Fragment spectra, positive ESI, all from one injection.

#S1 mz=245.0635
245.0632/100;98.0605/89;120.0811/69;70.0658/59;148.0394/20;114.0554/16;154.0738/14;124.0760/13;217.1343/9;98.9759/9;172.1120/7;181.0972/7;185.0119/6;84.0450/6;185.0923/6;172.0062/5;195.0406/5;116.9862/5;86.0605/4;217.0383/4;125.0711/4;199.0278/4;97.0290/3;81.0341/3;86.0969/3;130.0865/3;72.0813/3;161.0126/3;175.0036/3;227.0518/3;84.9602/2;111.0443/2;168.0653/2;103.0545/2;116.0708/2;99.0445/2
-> By mass alone: 148.0394 C8H6NO2+, 114.0554 C5H8NO2+, 98.0605 C5H8NO+. Eluted at 3.2 min.

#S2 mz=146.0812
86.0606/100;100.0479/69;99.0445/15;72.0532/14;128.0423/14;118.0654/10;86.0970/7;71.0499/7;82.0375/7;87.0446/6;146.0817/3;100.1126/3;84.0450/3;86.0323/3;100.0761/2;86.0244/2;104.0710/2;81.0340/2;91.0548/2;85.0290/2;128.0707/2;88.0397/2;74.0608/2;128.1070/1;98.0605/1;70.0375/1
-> Losses from the precursor: C2H4O2 to 86.0606. [M+H]+ of C6H11NO3; best candidate, uncertain: 4-acetamidobutanoate, CC(=O)NCCCC(=O)O. Estimated probability 0.63. Eluted at 3.1 min.
Possible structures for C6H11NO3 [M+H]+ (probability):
4-acetamidobutanoate, CC(=O)NCCCC(=O)O 0.63
not listed 0.37

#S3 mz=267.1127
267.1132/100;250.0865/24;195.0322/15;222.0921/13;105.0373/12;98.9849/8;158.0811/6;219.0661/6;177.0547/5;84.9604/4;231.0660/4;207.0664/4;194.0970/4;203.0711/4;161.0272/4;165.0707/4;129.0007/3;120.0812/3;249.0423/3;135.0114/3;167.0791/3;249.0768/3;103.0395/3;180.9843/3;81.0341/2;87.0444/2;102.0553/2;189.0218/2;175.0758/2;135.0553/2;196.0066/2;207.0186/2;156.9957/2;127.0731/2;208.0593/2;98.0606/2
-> Losses from the precursor: NH3 to 250.0865, CH3NO to 222.0921. C16H15N2O2+; most likely C16H14N2O2 as [M+H]+. No structure assigned. Eluted at 3.2 min.

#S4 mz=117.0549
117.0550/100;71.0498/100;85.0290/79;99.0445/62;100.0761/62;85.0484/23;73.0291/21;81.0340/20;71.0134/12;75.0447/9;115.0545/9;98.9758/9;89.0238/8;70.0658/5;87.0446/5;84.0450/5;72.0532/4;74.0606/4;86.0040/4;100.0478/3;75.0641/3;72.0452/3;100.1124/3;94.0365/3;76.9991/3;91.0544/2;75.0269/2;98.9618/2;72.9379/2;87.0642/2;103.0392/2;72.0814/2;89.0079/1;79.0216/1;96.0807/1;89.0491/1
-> Losses from the precursor: H2O to 99.0445, CH4O to 85.0290, 2 H2O to 81.0340, CH2O2 to 71.0498. C5H9O3+; most likely C5H8O3 as [M+H]+. No structure assigned. Estimated probability 0.73. Eluted at 3.2 min.

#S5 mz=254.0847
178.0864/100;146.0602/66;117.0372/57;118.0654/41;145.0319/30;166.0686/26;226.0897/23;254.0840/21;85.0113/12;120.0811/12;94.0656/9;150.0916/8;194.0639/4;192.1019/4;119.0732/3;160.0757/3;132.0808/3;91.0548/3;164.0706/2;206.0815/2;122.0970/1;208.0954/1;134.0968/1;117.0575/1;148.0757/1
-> Losses from the precursor: CO to 226.0897. Ion formula probably C12H16NO3S+. Estimated probability 0.68. Eluted at 3.2 min.

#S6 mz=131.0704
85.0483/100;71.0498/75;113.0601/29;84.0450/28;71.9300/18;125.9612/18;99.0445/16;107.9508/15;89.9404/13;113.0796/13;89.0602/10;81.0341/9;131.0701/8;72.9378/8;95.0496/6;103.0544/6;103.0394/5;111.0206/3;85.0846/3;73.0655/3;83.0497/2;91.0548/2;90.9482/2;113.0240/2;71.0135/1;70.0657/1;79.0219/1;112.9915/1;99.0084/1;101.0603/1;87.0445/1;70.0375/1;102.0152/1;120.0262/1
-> Losses from the precursor: H2O to 113.0601, CH4O to 99.0445, C2H4O2 to 71.0498. C6H11O3+; most likely C6H10O3 as [M+H]+. No structure assigned. Much of the strong signal is not assigned to this ion. Eluted at 3.1 min.

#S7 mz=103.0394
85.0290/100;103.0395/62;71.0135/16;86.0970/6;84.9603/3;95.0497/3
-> Losses from the precursor: H2O to 85.0290, CH4O to 71.0135. By mass alone: 85.0290 C4H5O2+. Eluted at 3.2 min.

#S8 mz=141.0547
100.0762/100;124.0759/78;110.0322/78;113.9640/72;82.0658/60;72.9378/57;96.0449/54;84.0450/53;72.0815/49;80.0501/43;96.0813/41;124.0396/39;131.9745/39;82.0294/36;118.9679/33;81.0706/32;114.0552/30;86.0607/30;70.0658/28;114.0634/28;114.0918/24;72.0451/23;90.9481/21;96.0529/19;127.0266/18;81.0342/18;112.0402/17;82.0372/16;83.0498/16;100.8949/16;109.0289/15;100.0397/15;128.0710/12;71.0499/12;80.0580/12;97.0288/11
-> Losses from the precursor: CH4O to 109.0289, C2H4O2 to 81.0342. By mass alone: 96.0449 C5H6NO+, 84.0450 C4H6NO+, 80.0501 C5H6N+. Commonly read as 84.0450 (glutamate or glutamine fragment), though other structures fit. Eluted at 3.2 min.

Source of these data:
Organism listed for the study: Streptomyces
Instrument: Q Exactive
Study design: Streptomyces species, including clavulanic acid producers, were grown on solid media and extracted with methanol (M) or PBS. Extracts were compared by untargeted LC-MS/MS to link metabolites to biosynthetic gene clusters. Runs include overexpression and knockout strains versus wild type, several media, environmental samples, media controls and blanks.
Sample: extract: methanol; genotype: wild type
Study: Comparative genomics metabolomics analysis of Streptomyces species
